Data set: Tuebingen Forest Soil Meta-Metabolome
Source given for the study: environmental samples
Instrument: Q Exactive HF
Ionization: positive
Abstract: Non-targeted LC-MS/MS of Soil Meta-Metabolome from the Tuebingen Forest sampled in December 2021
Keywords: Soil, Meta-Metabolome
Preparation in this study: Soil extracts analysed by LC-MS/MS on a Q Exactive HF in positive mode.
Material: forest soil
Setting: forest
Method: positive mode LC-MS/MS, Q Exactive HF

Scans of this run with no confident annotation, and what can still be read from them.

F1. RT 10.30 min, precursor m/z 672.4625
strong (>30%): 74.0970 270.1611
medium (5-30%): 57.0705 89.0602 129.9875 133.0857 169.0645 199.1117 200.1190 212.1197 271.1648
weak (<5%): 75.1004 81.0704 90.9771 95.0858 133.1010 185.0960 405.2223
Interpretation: Fragments with one fitting formula: 89.0602 C4H9O2+.

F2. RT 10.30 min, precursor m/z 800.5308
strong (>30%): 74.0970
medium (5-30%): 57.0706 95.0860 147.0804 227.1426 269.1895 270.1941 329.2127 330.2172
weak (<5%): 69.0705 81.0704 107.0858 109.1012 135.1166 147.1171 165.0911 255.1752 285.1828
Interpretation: Fragments with one fitting formula: 147.0804 C10H11O+, 95.0860 C7H11+.

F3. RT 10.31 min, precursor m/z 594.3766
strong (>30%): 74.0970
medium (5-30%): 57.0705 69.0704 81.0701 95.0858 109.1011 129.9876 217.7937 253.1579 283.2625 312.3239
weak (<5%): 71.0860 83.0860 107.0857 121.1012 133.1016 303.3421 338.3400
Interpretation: Fragments with one fitting formula: 109.1011 C8H13+, 95.0858 C7H11+, 81.0701 C6H9+, 69.0704 C5H9+.

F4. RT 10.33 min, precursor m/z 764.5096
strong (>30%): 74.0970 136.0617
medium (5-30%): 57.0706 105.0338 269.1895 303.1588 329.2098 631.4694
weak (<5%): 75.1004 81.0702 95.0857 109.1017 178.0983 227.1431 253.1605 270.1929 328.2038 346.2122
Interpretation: Fragments with one fitting formula: 136.0617 C5H6N5+, 74.0970 C4H12N+.

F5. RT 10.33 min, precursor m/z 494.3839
strong (>30%): 74.0970 [C4H12N+]
medium (5-30%): 57.0705 [C4H9+] 89.0601 133.0859
weak (<5%): 75.1003 177.1119 283.1744
Interpretation: Best ion formula, uncertain: C29H52NO5+.

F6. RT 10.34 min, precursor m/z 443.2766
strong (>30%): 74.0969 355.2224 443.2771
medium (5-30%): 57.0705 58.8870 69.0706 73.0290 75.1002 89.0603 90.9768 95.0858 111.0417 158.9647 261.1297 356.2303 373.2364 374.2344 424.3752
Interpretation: Ion formula C25H40NaO5+; adduct and structure open. Another ion of the same compound would help confirm this.

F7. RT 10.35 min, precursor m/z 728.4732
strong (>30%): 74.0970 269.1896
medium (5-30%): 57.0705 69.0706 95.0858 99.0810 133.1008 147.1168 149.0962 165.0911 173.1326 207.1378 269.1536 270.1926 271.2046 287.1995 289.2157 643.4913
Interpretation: Fragments with one fitting formula: 173.1326 C13H17+, 165.0911 C10H13O2+, 149.0962 C10H13O+, 147.1168 C11H15+, 99.0810 C6H11O+, 95.0858 C7H11+.

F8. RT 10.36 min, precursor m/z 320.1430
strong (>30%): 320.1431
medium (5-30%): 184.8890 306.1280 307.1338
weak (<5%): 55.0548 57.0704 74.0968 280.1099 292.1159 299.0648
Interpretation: Fragments with one fitting formula: 74.0968 C4H12N+, 57.0704 C4H9+, 55.0548 C4H7+.

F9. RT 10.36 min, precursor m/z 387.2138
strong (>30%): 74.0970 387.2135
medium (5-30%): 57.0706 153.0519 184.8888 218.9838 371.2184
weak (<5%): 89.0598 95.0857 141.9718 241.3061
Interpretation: Best ion formula, uncertain: C21H32NaO5+. A better scan would help confirm this.

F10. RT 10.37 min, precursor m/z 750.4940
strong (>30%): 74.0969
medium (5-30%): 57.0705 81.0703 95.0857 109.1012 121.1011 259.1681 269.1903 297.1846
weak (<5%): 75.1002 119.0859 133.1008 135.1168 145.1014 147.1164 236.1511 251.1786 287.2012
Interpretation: Fragments with one fitting formula: 109.1012 C8H13+, 95.0857 C7H11+, 81.0703 C6H9+, 74.0969 C4H12N+.

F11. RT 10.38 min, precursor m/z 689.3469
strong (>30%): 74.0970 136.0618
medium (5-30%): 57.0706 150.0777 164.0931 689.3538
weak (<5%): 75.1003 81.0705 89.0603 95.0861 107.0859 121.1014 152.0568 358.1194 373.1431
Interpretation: Fragments with one fitting formula: 164.0931 C7H10N5+, 150.0777 C6H8N5+, 136.0618 C5H6N5+.

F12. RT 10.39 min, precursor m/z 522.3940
strong (>30%): 74.0969 [C4H12N+]
medium (5-30%): 57.0705 [C4H9+] 71.0861 [C5H11+] 89.0602 133.0859
weak (<5%): 69.0704 73.0291 [C3H5O2+] 75.1001 81.0701 83.0859 85.1014 87.0442 95.0858 107.0859 109.1017 303.3383 466.4977
Interpretation: Best ion formula, uncertain: C34H52NO3+. Another ion of the same compound would help confirm this.

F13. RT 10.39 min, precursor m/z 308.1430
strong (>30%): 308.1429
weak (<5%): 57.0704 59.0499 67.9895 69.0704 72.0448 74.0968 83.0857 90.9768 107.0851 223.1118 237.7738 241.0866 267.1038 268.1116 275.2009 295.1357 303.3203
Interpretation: Fragments with one fitting formula: 83.0857 C6H11+, 74.0968 C4H12N+, 72.0448 C3H6NO+.

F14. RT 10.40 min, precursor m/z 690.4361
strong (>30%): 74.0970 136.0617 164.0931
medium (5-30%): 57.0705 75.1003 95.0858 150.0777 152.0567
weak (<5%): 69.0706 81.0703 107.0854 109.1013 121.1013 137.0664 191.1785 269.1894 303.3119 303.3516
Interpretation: Fragments with one fitting formula: 164.0931 C7H10N5+, 150.0777 C6H8N5+, 136.0617 C5H6N5+, 95.0858 C7H11+.

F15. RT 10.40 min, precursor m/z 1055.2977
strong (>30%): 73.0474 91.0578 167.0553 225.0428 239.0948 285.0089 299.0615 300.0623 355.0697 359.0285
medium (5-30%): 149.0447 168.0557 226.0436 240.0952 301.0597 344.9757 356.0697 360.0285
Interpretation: Reads as siloxane background ion.

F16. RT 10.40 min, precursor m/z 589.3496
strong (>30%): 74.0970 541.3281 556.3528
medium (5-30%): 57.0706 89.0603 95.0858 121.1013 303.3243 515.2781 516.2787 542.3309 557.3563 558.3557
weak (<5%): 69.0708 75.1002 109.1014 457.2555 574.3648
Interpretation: Fragments with one fitting formula: 95.0858 C7H11+.

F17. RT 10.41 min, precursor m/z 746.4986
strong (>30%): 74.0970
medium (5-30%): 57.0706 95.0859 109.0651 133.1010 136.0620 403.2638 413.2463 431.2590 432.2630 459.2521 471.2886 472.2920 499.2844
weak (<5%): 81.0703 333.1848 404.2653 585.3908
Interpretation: Fragments with one fitting formula: 136.0620 C5H6N5+, 109.0651 C7H9O+, 95.0859 C7H11+.

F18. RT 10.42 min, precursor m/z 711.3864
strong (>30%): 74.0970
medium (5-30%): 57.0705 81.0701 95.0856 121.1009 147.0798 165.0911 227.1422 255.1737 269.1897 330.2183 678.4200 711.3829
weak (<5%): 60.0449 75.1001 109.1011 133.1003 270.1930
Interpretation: Fragments with one fitting formula: 95.0856 C7H11+, 81.0701 C6H9+, 74.0970 C4H12N+.

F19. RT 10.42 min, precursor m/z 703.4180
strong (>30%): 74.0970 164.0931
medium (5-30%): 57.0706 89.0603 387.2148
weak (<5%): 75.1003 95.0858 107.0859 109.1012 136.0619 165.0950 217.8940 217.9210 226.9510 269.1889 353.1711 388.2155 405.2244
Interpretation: Fragments with one fitting formula: 164.0931 C7H10N5+, 74.0970 C4H12N+.

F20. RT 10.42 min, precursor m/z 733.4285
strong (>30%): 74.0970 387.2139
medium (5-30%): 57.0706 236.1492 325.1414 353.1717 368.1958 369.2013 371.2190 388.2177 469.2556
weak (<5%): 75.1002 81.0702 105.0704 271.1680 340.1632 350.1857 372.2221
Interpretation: Best ion formula, uncertain: C42H62NaO9+. Some main peaks are unassigned, so the spectrum may be mixed.

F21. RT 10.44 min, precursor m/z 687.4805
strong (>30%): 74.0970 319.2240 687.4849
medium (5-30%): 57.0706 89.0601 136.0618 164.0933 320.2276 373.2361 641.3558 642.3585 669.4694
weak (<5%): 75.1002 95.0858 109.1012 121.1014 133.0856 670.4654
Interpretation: Fragments with one fitting formula: 164.0933 C7H10N5+, 136.0618 C5H6N5+, 89.0601 C4H9O2+.

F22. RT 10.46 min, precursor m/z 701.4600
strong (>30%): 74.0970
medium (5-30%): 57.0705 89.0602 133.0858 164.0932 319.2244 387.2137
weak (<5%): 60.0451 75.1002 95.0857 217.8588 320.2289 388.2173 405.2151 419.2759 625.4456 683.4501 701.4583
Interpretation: Fragments with one fitting formula: 164.0932 C7H10N5+, 89.0602 C4H9O2+.

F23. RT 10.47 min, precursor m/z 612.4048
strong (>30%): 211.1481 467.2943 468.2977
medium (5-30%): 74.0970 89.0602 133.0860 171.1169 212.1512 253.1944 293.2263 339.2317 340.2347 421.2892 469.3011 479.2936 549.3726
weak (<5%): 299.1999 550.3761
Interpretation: Fragments with one fitting formula: 171.1169 C13H15+, 89.0602 C4H9O2+.

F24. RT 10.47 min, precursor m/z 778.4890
strong (>30%): 74.0970 [C4H12N+]
medium (5-30%): 57.0706 [C4H9+] 136.0618 216.8322 269.1890
weak (<5%): 75.1003 95.0856 147.0801 150.0770 199.1111 213.1267 227.1422 255.1747 [C18H23O+] 269.1530 285.1489 [C18H21O3+] 329.2116 330.2181 344.1966
Interpretation: Ion formula C46H68NO9+; adduct and structure open. Likely class: Prenol lipids. A better scan would help confirm this.

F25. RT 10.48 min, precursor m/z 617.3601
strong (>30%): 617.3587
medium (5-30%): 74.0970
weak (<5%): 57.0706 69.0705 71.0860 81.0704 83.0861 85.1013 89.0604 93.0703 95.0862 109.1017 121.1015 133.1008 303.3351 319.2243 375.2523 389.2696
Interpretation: Fragments with one fitting formula: 109.1017 C8H13+, 81.0704 C6H9+, 71.0860 C5H11+.
